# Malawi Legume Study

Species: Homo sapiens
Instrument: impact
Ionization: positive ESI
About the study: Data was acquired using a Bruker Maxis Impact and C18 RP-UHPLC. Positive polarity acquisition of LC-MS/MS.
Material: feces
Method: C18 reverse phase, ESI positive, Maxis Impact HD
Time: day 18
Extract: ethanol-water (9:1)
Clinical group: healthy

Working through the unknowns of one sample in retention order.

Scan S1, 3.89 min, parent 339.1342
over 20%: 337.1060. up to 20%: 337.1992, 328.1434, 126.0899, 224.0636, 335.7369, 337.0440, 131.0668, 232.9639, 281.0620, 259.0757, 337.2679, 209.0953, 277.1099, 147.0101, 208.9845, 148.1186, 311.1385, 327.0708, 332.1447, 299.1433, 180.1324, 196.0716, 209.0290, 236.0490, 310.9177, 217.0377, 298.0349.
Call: The ion is C17H20N2NaO4+. This ion alone may not settle the call. Some main peaks are unassigned, so the spectrum may be mixed.

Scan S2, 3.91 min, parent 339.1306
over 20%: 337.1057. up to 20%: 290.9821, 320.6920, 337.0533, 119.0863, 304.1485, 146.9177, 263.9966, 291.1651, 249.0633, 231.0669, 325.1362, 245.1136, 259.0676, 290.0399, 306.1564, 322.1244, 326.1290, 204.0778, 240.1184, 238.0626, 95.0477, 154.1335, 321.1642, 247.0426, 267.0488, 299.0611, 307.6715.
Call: Tentative composition C17H20N2NaO4+. This ion alone may not settle the call. Some main peaks are unassigned, so the spectrum may be mixed.

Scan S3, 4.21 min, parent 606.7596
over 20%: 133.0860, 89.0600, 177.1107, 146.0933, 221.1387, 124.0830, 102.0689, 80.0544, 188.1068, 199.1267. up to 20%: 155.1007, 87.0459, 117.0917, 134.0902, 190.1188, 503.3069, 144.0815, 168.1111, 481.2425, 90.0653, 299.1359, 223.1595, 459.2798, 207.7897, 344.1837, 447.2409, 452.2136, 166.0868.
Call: By mass alone: 144.0815 C10H10N+, 89.0600 C4H9O2+.

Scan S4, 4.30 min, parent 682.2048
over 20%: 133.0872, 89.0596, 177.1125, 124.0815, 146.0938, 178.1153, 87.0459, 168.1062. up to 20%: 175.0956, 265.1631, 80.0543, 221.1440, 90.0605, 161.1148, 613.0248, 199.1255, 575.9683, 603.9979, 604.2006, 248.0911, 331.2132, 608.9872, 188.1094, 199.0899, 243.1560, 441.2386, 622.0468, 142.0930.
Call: By mass alone: 89.0596 C4H9O2+.

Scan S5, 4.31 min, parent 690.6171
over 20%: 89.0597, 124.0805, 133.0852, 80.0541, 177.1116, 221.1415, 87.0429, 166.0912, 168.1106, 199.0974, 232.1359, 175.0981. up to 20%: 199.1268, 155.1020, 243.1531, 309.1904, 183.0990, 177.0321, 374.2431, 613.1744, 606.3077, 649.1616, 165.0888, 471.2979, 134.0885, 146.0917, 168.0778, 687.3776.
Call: By mass alone: 146.0917 C5H12N3O2+, 89.0597 C4H9O2+, 87.0429 C4H7O2+.

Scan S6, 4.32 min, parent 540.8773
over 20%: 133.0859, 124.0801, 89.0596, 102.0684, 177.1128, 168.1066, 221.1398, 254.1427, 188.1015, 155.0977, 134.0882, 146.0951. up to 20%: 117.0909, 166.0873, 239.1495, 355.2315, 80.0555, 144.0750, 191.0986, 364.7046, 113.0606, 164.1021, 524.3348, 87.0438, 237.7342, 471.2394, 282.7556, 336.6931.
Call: By mass alone: 113.0606 C6H9O2+, 89.0596 C4H9O2+, 87.0438 C4H7O2+.
